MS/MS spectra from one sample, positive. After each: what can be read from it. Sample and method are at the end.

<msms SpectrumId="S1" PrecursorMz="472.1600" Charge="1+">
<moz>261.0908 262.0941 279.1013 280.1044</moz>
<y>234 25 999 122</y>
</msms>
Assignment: Tentatively Echoside C, O=C(O)C1OC(Oc2c(-c3ccccc3)cc(O)c(-c3ccccc3)c2O)C(O)C(O)C1O or a related isomer (C24H22O9, [M+NH4]+). Estimated probability 0.65. tR 4.1 min.
Peak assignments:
261.0908 = C18H13O2+
279.1013 = C18H15O3+
Candidates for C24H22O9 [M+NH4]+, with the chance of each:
O=C(O)C1OC(Oc2cc(-c3ccccc3)c(O)c(O)c2-c2ccccc2)C(O)C(O)C1O: 0.17
Echoside C, O=C(O)C1OC(Oc2c(-c3ccccc3)cc(O)c(-c3ccccc3)c2O)C(O)C(O)C1O: 0.13
something else: 0.70

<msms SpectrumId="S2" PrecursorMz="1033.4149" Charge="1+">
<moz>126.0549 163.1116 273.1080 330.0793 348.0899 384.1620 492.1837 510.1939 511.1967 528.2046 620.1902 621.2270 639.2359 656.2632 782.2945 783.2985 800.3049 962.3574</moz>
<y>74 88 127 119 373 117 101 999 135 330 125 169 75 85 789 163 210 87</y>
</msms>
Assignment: By mass alone: 163.1116 C11H15O+, 126.0549 C6H8NO2+. No confident formula. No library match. tR 4.1 min.

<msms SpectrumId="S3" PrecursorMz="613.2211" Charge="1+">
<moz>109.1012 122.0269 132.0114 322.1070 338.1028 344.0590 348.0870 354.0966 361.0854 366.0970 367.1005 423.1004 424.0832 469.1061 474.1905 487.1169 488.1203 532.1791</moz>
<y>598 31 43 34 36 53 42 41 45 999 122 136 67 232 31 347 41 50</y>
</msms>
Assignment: By mass alone: 109.1012 C8H13+. Tentative formulas, best first: C31H37N2O9S+ (score 0.25, explains 94%). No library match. tR 4.1 min.

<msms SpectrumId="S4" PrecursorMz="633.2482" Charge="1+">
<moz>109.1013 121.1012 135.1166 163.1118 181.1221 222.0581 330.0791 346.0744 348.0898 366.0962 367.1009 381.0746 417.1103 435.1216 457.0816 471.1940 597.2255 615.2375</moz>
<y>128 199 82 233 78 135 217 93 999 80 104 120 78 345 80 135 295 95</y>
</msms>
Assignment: Likely formula C31H40N2O10S ([M+H]+, ion C31H41N2O10S+). Likely class: Prenol lipids. Estimated probability 0.88. tR 4.2 min.
Peak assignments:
109.1013 = C8H13+
121.1012 = C9H13+
135.1166 = C10H15+
163.1118 = C11H15O+
181.1221 = C11H17O2+
222.0581 = C11H12NO2S+
330.0791 = C17H16NO4S+
346.0744 = C17H16NO5S+
348.0898 = C17H18NO5S+
366.0962 = C20H16NO6+
381.0746 = C16H17N2O7S+
417.1103 = C20H21N2O6S+
435.1216 = C20H23N2O7S+
471.1940 = C25H31N2O5S+
597.2255 = C31H37N2O8S+
615.2375 = C31H39N2O9S+

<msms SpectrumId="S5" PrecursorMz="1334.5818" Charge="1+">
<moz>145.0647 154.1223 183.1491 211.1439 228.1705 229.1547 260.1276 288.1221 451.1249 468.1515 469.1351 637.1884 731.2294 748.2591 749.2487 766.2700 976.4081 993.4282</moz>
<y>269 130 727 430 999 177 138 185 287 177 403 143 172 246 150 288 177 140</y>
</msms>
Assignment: Tentative composition C62H84N11O22+. Another ion of the same compound would help confirm this. Estimated probability 0.55. tR 4.2 min.
Peak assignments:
145.0647 = C10H9O+
154.1223 = C9H16NO+
183.1491 = C10H19N2O+
211.1439 = C11H19N2O2+
228.1705 = C11H22N3O2+
229.1547 = C11H21N2O3+
260.1276 = C15H18NO3+
288.1221 = C16H18NO4+

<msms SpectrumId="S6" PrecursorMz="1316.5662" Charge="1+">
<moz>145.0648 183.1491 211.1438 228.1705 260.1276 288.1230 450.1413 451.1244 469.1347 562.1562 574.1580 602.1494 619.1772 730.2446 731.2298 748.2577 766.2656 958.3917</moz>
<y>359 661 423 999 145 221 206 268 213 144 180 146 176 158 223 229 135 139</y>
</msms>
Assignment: Tentatively CC(C)CC1NC(=O)C2CCCN2C(=O)C(C(O)C(C)C)NC(=O)CNC(=O)C(C(C)O)NC(=O)C2NC(=O)C(NC(=O)C=Cc3cccc(C(O)C(C)O)c3)C(C)OC(=O)C(CC(N)=O)NC(=O)C(NC(=O)C(O)NC1=O)C(O)c1ccc(O)c(c1)Oc1ccc2cc1 or a related isomer (C62H81N11O21, [M+H]+). Likely class: Peptidomimetics. Estimated probability 0.50. tR 4.2 min.
Peak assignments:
145.0648 = C10H9O+
183.1491 = C10H19N2O+
211.1438 = C11H19N2O2+
228.1705 = C11H22N3O2+
260.1276 = C15H18NO3+
288.1230 = C16H18NO4+

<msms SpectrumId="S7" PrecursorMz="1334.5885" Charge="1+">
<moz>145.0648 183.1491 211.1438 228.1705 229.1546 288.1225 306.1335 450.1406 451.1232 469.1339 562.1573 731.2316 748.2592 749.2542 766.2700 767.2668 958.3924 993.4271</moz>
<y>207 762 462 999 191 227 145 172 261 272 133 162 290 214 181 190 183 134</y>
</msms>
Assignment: No confident formula. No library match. tR 4.2 min.

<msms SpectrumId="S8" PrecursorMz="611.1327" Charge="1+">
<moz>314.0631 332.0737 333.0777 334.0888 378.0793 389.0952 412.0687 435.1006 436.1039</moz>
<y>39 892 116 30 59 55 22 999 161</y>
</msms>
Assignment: Neutral losses: C6H8O6 to 435.1006. Tentative formulas, best first: C29H27N2O11S+ (score 0.31, explains 98%). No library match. tR 4.2 min.

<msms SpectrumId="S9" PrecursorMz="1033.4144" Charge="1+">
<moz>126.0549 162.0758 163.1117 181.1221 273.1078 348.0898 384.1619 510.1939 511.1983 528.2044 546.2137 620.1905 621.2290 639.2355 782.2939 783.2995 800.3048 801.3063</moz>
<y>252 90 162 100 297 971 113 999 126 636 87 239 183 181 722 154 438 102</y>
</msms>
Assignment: By mass alone: 163.1117 C11H15O+, 162.0758 C6H12NO4+, 126.0549 C6H8NO2+. No confident formula. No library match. tR 4.2 min.

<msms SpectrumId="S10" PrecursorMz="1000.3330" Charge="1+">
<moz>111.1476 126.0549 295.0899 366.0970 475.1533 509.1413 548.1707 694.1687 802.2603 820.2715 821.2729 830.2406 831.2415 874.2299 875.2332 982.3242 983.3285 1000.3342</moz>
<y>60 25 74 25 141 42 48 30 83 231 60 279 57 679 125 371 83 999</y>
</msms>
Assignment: Neutral losses: H2O to 982.3242, C6H12O6 to 820.2715. No confident formula. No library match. tR 4.2 min.

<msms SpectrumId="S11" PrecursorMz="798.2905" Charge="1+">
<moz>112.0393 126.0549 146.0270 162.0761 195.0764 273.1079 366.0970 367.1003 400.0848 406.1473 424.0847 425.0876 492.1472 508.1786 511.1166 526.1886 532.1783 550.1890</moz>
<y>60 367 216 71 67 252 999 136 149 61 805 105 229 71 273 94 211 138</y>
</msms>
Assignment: By mass alone: 162.0761 C6H12NO4+, 126.0549 C6H8NO2+, 112.0393 C5H6NO2+. No confident formula. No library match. tR 4.2 min.

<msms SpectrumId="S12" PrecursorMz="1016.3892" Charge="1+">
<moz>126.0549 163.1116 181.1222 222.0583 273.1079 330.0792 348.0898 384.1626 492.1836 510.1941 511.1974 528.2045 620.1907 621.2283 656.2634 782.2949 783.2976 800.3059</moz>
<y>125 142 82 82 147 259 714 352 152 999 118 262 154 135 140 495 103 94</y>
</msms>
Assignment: By mass alone: 163.1116 C11H15O+, 126.0549 C6H8NO2+. No confident formula. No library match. tR 4.2 min.

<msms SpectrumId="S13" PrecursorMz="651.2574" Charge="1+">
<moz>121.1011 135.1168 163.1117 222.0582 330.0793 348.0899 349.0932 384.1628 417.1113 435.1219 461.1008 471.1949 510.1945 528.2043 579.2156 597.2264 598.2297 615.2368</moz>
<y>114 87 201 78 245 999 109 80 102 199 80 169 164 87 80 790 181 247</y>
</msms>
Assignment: Neutral losses: 2 H2O to 615.2368, 3 H2O to 597.2264, C6H12O6 to 471.1949. By mass alone: 163.1117 C11H15O+, 135.1168 C10H15+, 121.1011 C9H13+. Tentative formulas, best first: C31H43N2O11S+ (score 0.26, explains 100%). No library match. tR 4.2 min.

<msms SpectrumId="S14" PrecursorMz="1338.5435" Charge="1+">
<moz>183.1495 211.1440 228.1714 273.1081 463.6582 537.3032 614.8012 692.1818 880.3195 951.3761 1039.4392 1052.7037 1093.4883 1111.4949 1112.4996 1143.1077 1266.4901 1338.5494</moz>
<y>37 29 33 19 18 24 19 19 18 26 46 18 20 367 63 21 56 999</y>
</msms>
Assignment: Tentative composition C62H81N11NaO21+. Another ion of the same compound would help confirm this. Estimated probability 0.60. tR 4.3 min.
Peak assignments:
183.1495 = C10H19N2O+
211.1440 = C11H19N2O2+
273.1081 = C11H17N2O6+
1338.5494 = C62H81N11NaO21+ precursor

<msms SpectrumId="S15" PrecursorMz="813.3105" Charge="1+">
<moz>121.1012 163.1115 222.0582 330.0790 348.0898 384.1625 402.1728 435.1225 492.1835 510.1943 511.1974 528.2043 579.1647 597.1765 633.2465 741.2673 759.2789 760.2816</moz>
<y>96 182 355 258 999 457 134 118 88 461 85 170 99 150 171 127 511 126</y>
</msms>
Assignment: Neutral losses: 3 H2O to 759.2789, C6H12O6 to 633.2465. By mass alone: 163.1115 C11H15O+, 121.1012 C9H13+. No confident formula. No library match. tR 4.3 min.

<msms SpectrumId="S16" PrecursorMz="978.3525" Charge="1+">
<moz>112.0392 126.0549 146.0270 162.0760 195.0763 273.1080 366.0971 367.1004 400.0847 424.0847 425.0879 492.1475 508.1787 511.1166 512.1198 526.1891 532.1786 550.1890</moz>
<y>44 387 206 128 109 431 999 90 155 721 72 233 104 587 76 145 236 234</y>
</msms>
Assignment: By mass alone: 162.0760 C6H12NO4+, 126.0549 C6H8NO2+. No confident formula. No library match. tR 4.3 min.

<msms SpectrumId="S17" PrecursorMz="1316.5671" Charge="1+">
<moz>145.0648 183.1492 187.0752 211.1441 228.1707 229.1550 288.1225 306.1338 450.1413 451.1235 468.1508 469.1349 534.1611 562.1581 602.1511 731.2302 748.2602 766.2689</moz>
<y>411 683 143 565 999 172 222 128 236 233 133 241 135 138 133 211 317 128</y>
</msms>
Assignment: Tentatively CC(C)CC1NC(=O)C2CCCN2C(=O)C(C(O)C(C)C)NC(=O)CNC(=O)C(C(C)O)NC(=O)C2NC(=O)C(NC(=O)C=Cc3cccc(C(O)C(C)O)c3)C(C)OC(=O)C(CC(N)=O)NC(=O)C(NC(=O)C(O)NC1=O)C(O)c1ccc(O)c(c1)Oc1ccc2cc1 or a related isomer (C62H81N11O21, [M+H]+). Likely class: Peptidomimetics. Estimated probability 0.50. tR 4.3 min.
Peak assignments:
145.0648 = C10H9O+
183.1492 = C10H19N2O+
187.0752 = C12H11O2+
211.1441 = C11H19N2O2+
228.1707 = C11H22N3O2+
229.1550 = C11H21N2O3+
288.1225 = C16H18NO4+

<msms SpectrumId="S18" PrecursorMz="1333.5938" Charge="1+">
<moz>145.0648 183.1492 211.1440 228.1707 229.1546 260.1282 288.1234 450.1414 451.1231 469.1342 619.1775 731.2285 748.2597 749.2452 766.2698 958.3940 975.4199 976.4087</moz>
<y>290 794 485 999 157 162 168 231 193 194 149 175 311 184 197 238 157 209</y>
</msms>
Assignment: Tentative composition C62H85N12O21+. Another ion of the same compound would help confirm this. Estimated probability 0.75. tR 4.3 min.
Peak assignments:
145.0648 = C10H9O+
183.1492 = C10H19N2O+
211.1440 = C11H19N2O2+
228.1707 = C11H22N3O2+
229.1546 = C11H21N2O3+
260.1282 = C15H18NO3+

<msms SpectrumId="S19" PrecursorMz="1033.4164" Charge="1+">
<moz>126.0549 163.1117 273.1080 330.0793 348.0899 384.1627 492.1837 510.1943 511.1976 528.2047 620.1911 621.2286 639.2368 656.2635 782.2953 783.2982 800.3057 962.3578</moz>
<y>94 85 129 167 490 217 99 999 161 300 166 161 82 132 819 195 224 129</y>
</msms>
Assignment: By mass alone: 163.1117 C11H15O+, 126.0549 C6H8NO2+. No confident formula. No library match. tR 4.3 min.

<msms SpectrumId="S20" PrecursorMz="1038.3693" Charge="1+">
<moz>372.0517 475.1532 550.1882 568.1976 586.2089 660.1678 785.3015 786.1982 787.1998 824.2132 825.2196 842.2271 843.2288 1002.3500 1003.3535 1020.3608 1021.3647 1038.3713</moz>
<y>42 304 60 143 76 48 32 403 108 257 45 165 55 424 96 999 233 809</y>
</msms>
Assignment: Neutral losses: H2O to 1020.3608, 2 H2O to 1002.3500. No confident formula. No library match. tR 4.3 min.

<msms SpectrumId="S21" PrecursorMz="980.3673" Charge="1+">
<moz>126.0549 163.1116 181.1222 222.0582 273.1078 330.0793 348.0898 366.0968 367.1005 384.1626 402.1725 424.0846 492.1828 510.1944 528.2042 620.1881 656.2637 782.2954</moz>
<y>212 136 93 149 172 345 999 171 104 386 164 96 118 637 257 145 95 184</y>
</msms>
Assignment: By mass alone: 163.1116 C11H15O+, 126.0549 C6H8NO2+. No confident formula. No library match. tR 4.3 min.

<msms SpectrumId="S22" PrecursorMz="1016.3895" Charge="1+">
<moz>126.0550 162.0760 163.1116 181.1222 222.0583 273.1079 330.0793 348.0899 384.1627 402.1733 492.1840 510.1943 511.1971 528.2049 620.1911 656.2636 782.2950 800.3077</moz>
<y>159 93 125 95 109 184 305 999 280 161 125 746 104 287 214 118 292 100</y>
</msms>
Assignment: By mass alone: 163.1116 C11H15O+, 162.0760 C6H12NO4+, 126.0550 C6H8NO2+. No confident formula. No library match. tR 4.3 min.

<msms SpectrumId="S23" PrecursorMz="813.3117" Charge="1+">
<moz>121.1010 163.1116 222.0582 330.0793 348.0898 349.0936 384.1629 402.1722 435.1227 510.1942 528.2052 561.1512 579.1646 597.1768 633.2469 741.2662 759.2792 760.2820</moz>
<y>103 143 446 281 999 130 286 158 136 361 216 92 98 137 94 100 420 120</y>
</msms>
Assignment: Neutral losses: 3 H2O to 759.2792. By mass alone: 163.1116 C11H15O+, 121.1010 C9H13+. No confident formula. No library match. tR 4.3 min.

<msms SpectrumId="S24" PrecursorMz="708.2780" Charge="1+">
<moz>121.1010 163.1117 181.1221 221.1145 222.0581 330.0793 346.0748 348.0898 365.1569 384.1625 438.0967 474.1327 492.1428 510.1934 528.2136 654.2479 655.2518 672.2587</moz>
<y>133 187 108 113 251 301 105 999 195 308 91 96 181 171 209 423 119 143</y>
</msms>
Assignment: Neutral losses: 3 H2O to 654.2479, C6H12O6 to 528.2136. By mass alone: 163.1117 C11H15O+, 121.1010 C9H13+. Tentative formulas, best first: C27H47N3NaO17+ (score 0.10, explains 100%). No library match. tR 4.4 min.

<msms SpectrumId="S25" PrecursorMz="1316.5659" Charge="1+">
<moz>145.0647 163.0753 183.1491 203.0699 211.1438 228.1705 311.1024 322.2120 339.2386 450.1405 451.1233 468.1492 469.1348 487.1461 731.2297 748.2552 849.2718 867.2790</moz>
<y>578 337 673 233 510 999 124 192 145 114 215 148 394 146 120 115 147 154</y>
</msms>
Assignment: Likely formula C62H81N11O21 ([M+H]+, ion C62H82N11O21+). Estimated probability 0.74. tR 4.4 min.
Peak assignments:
145.0647 = C10H9O+
163.0753 = C10H11O2+
183.1491 = C10H19N2O+
203.0699 = C12H11O3+
211.1438 = C11H19N2O2+
228.1705 = C11H22N3O2+
322.2120 = C17H28N3O3+

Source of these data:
Organism or sample type: Streptomyces sp.
MS platform: Q Exactive
Material: culture extract
Time: 14 days
Medium: ISP-2 agar
Method: C18 reversed phase, positive mode DDA, Q Exactive
Extract: methanol
Project: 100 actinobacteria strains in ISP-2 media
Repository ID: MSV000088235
